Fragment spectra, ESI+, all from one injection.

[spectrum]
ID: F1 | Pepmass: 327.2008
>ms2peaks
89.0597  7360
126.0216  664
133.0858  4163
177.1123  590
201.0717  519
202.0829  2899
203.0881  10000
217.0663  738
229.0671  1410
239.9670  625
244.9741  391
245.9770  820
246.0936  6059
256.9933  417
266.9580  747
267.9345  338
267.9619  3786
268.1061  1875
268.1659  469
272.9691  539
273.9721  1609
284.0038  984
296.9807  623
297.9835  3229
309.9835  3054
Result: Tentative composition C14H31O8+. Much of the strong signal is not assigned to this ion. RT 133 s.

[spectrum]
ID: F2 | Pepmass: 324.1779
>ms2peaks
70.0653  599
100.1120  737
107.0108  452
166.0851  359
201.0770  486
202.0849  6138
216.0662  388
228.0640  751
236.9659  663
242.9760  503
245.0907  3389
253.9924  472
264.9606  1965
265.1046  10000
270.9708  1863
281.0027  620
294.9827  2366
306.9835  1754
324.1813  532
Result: Composition C15H27NNaO5+; not identified further. This ion alone may not settle the call. RT 149 s.

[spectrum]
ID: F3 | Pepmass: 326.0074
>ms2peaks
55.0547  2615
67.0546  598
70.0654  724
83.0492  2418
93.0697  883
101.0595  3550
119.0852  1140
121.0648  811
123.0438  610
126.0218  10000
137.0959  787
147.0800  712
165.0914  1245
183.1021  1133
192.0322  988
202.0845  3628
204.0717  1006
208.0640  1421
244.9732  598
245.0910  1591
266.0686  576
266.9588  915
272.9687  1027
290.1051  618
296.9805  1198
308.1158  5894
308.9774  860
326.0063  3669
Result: By mass alone: 123.0438 C7H7O2+, 121.0648 C8H9O+, 119.0852 C9H11+, 101.0595 C5H9O2+, 93.0697 C7H9+, 83.0492 C5H7O+, 70.0654 C4H8N+, 67.0546 C5H7+, 55.0547 C4H7+. No formula scored well. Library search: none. RT 157 s.

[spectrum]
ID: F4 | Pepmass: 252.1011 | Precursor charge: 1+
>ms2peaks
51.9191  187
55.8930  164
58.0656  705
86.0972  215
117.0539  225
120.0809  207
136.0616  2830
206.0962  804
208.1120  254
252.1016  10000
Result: Losses from the precursor: CH2O2 to 206.0962. By mass alone: 136.0616 C5H6N5+, 120.0809 C8H10N+, 117.0539 C5H9O3+, 58.0656 C3H8N+. Often a marker: 136.0616 (protonated adenine); isomers are possible. No formula scored well. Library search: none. RT 129 s.

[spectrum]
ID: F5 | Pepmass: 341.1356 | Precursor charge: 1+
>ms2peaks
129.1021  540
135.0662  2676 C6H7N4+
179.1108  440
219.0985  575 C9H11N6O+
253.7199  394
257.1030  7451 C13H13N4O2+ loss of C3H4N2O
341.1349  10000 precursor
Result: Ion C16H17N6O3+, likely [M+H]+ of C16H16N6O3; structure open. RT 115 s.
Structure candidates for C16H16N6O3 [M+H]+, most likely first: clathridimine, CN1C(=N)NC(=Nc2nc(Cc3ccc4c(c3)OCO4)cn2C)C1=O: 25%; Cc1noc(CNc2ncc(Cc3ccc4c(c3)OCO4)c(N)n2)n1 (in silico): 5%; not listed: 70%

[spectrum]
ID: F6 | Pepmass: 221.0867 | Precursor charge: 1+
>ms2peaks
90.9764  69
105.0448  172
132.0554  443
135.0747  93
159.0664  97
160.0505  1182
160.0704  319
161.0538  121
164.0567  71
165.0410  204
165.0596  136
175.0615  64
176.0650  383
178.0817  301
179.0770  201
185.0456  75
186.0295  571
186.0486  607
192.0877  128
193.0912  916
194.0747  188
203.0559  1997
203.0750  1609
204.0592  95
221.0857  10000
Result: Losses from the precursor: H2O to 203.0750, CO to 193.0912, H2O + NH3 to 186.0486, CH3NO to 176.0650. By mass alone: 132.0554 C7H6N3+, 105.0448 C6H5N2+. No formula scored well. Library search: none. RT 113 s.

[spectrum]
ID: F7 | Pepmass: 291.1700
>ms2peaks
69.0701  313
81.0700  2084 C6H9+
81.0746  347
82.0652  739 C5H8N+
82.0733  588
86.0964  420 C5H12N+
95.0855  641 C7H11+
96.0885  537
116.0691  363
123.1164  1185
124.1200  2886
126.0218  5093
127.0249  565
129.8431  369
146.0957  1958 C10H12N+
148.1202  742
152.1069  701 C9H14NO+
158.0966  577 C11H12N+
159.0270  531
160.1117  437 C11H14N+
166.1213  3677
203.1541  1183 C13H19N2+ loss of C3H4O3
207.0816  454
235.9182  407
247.1805  10000 C15H23N2O+ loss of CO2
291.1731  499 precursor
Result: Tentative composition C16H23N2O3+. RT 140 s.

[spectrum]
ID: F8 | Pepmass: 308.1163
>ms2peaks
55.0547  2030 C4H7+
76.0219  968 C2H6NS+
81.0699  1500 C6H9+
83.0492  2532 C5H7O+
85.0284  645 C4H5O2+
86.0965  432 C5H12N+
91.0542  779 C7H7+
93.0699  690 C7H9+
95.0856  471 C7H11+
97.0645  443 C6H9O+
101.0596  1317 C5H9O2+
105.0700  627 C8H9+
107.0856  409 C8H11+
112.8762  411
119.0852  1312 C9H11+
121.0643  498 C8H9O+
123.1171  596
126.0218  10000 C2H8NO3S+
137.0959  569 C9H13O+
140.0375  1067 C3H10NO3S+
147.1165  988 C11H15+
162.0219  686 C5H8NO3S+
165.0905  450 C10H13O2+
165.1273  882 C11H17O+
179.0487  407
183.1007  2220 C10H15O3+
290.1427  672
308.1174  1708 precursor
Result: Tentative composition C12H22NO6S+. RT 134 s.

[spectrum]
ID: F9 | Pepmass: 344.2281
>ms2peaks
55.0547  550 C4H7+
57.0339  2126 C3H5O+
60.0812  1725
67.0545  573 C5H7+
81.0700  1251 C6H9+
83.0490  806 C5H7O+
85.0285  3872 C4H5O2+
89.0597  10000 C4H9O2+ (piece *CCOCCO)
95.0853  4226 C7H11+
109.0647  2049 C7H9O+
111.0440  896 C6H7O2+
123.0802  878 C8H11O+
126.0217  2095
128.0402  444
129.0544  970 C6H9O3+
133.0858  6059
137.0955  524 C9H13O+
141.0910  5484 C8H13O2+
144.1012  892
147.0804  623 C10H11O+
165.0903  2115 C10H13O2+
177.1119  977 C8H17O4+ (piece *CCOCCOCCOCCO)
183.1013  1838 C10H15O3+
201.0296  527
213.0756  3757
230.2115  470 C13H28NO2+
267.1224  1317
327.2020  2946 C14H31O8+ loss of NH3
Result: Likely heptaethylene glycol, OCCOCCOCCOCCOCCOCCOCCO (C14H30O8, [M+NH4]+). A better scan would help confirm this. RT 134 s.
Structure candidates for C14H30O8 [M+NH4]+, most likely first: heptaethylene glycol, OCCOCCOCCOCCOCCOCCOCCO: 82%; not listed: 18%

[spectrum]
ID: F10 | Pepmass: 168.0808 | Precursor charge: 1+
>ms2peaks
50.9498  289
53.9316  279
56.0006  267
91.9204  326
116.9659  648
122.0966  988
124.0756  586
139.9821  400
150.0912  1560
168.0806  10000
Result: Composition C12H10N+; not identified further. Possibly formed in the source. RT 120 s.

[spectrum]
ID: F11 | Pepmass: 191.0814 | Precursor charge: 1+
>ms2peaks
67.0807  140
145.0758  2456 C9H9N2+ loss of CH2O2
148.0209  787
157.0264  462
159.0371  473
191.0813  10000 precursor
Result: Ion C10H11N2O2+, likely [M+H]+ of C10H10N2O2; structure open. RT 110 s.
Structure candidates for C10H10N2O2 [M+H]+, most likely first: 2-(2-amino-6-cyanophenyl)propanoic acid, CC(C(=O)O)c1c(N)cccc1C#N: 8%; 2-(7-methyl-1H-pyrrolo[3,2-b]pyridin-3-yl)acetic acid, Cc1ccnc2c(CC(=O)O)c[nH]c12: 5%; 4-cyano-phenylalanine, N#Cc1ccc(CC(N)C(=O)O)cc1: 4%; not listed: 83%

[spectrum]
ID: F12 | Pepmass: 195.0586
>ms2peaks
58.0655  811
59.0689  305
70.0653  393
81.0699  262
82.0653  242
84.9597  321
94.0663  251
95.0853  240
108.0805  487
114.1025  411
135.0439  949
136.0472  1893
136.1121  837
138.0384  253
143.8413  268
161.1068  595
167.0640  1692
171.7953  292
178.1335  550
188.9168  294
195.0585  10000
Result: Tentative composition C9H11N2OS+. This ion alone may not settle the call. RT 148 s.

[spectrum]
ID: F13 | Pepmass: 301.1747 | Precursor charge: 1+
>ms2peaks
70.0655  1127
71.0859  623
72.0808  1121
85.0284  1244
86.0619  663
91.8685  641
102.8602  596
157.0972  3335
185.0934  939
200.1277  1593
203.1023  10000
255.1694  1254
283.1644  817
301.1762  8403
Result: Losses from the precursor: CH2O2 to 255.1694. Ranked ion formulas (unconfirmed): C14H25N2O5+, score 0.85. Top candidate: [M+H]+ of C14H24N2O5. Under C14H25N2O5+: fragment formulas: 283.1644 C14H23N2O4+, 255.1694 C13H23N2O3+, 203.1023 C8H15N2O4+, 200.1277 C10H18NO3+, 157.0972 C7H13N2O2+, 85.0284 C4H5O2+, 72.0808 C4H10N+, 71.0859 C5H11+, 70.0655 C4H8N+. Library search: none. RT 135 s.

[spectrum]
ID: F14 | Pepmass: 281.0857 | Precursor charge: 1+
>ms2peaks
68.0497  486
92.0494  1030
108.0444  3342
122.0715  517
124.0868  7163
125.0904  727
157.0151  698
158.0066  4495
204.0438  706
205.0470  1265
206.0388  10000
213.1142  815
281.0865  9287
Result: By mass alone: 124.0868 C6H10N3+, 122.0715 C6H8N3+. No formula scored well. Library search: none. RT 140 s.

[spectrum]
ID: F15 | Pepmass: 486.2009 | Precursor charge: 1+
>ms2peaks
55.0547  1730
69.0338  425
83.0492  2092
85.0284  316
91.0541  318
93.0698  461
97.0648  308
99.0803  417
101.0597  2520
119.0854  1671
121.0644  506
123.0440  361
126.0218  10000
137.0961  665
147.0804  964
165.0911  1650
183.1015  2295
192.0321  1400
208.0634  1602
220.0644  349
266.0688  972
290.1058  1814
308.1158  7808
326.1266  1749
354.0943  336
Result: By mass alone: 165.0911 C10H13O2+, 137.0961 C9H13O+, 121.0644 C8H9O+, 119.0854 C9H11+, 101.0597 C5H9O2+, 83.0492 C5H7O+, 55.0547 C4H7+. Ranked ion formulas (unconfirmed): C19H36NO11S+, score 0.44. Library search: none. RT 158 s.

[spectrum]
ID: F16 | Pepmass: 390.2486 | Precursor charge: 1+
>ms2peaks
55.0546  339 C4H7+
60.0561  620
60.0812  1351 C3H10N+
70.0654  837 C4H8N+
71.0494  1698 C4H7O+
79.0546  412 C6H7+
81.0699  499 C6H9+
83.0494  458 C5H7O+
83.0855  356 C6H11+
85.0284  3254 C4H5O2+
85.0650  654 C5H9O+
93.0700  1263 C7H9+
105.0695  453 C8H9+
107.0855  703 C8H11+
111.0806  511 C7H11O+
113.0596  338 C6H9O2+
116.0706  750 C5H10NO2+
125.0956  551 C8H13O+
129.0548  355 C6H9O3+
133.1010  1272
144.1017  492 C7H14NO2+
151.1126  438
169.1223  1400 C10H17O2+
193.1215  464 C12H17O2+
211.1336  545 C12H19O3+
213.0760  1205 C10H13O5+
330.8912  790
390.2486  10000 precursor
Result: Likely the lipid CAR 12:1;O3 (C19H35NO7, [M+H]+). RT 141 s.

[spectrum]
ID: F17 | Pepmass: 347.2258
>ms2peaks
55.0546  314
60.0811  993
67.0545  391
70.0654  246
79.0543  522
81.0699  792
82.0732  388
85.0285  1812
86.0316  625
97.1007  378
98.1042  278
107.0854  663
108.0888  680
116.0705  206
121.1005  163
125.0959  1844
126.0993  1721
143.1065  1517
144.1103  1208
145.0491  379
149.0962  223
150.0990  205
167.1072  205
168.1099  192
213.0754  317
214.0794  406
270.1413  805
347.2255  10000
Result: Ion C17H32NO6+, likely [M+H]+ of C17H31NO6; structure open. What was isolated is the M+1 isotope of that ion. RT 131 s.

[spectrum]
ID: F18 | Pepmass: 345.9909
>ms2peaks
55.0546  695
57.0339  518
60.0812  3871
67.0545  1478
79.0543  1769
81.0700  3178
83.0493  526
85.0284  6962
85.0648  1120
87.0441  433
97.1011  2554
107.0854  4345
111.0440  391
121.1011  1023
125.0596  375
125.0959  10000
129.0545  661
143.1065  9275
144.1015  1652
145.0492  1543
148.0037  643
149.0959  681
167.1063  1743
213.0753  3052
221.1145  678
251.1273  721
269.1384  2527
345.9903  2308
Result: Composition C11H10BrN5NaO2+; not identified further. This ion alone may not settle the call. RT 130 s.

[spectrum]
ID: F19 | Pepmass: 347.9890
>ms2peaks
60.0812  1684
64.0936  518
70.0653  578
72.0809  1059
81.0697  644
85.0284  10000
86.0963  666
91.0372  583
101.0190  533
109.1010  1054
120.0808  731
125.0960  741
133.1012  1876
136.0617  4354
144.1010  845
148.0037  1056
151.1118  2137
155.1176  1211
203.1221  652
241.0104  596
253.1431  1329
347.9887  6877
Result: By mass alone: 136.0617 C5H6N5+, 125.0960 C8H13O+, 120.0808 C8H10N+, 109.1010 C8H13+, 86.0963 C5H12N+, 85.0284 C4H5O2+, 81.0697 C6H9+, 72.0809 C4H10N+, 70.0653 C4H8N+, 60.0812 C3H10N+. Often a marker: 136.0617 (protonated adenine), 85.0284 (the acylcarnitine marker); isomers are possible. No formula scored well. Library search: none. RT 130 s.

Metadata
Source given for the study: environmental samples
Instrument: Q Exactive
Study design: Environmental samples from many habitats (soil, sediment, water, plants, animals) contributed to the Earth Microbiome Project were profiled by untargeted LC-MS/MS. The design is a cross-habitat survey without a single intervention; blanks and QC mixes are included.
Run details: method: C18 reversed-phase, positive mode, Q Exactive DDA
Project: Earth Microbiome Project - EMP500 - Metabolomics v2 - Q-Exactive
